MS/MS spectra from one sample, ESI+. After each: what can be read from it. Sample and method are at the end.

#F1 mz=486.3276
87.0442	89	C4H7O2+
89.0598	80	C4H9O2+
103.0754	18	C5H11O2+
107.0704	6	C4H11O3+
121.0863	5	C5H13O3+
129.0910	42	C7H13O2+
131.0703	31	C6H11O3+
133.0860	55
143.1068	100	C8H15O2+
175.0966	21	C8H15O4+
177.1124	9	C8H17O4+
207.1221	8	C9H19O5+
209.1387	9	C9H21O5+
295.1749	10	C13H27O7+
Identity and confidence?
Ion formula probably C22H48NO10+. Confidence 0.81. Retention 7.5 min.

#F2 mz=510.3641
87.0442	100	C4H7O2+
89.0598	83	C4H9O2+
103.0755	14	C5H11O2+
131.0704	34	C6H11O3+
133.0860	58
163.1483	19	C12H19+
175.0967	28	C8H15O4+
177.1123	10	C8H17O4+
181.1589	16	C12H21O+
198.1853	39	C12H24NO+
199.1692	9	C12H23O2+
209.1386	10	C9H21O5+
228.1962	43	C13H26NO2+
295.1752	11	C13H27O7+
What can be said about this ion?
Ion formula probably C25H52NO9+. Confidence 0.77. Retention 7.6 min.

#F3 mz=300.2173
89.0599	100
95.0857	21	C7H11+
109.1012	26	C8H13+
133.0860	61
149.0600	57	C9H9O2+
167.1069	55	C10H15O2+
175.1120	40
207.1384	23	C13H19O2+ loss of C3H11NO2
215.1433	22	C15H19O+ loss of CH11NO3
233.1543	26	C15H21O2+ loss of CH9NO2
247.1693	34	C16H23O2+ loss of 2 H2O + NH3
251.1647	36	C15H23O3+ loss of CH7NO
265.1799	41	C16H25O3+ loss of H2O + NH3
283.1772	39
Annotation?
Ion formula probably C16H30NO4+. Confidence 0.57. Retention 7.6 min.

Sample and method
Source given for the study: Ocean Environmental Samples
Acquired on: Q Exactive
Method: Q Exactive LC-MS
Title: 220420 PlumesBlooms EnvMetabOrbi
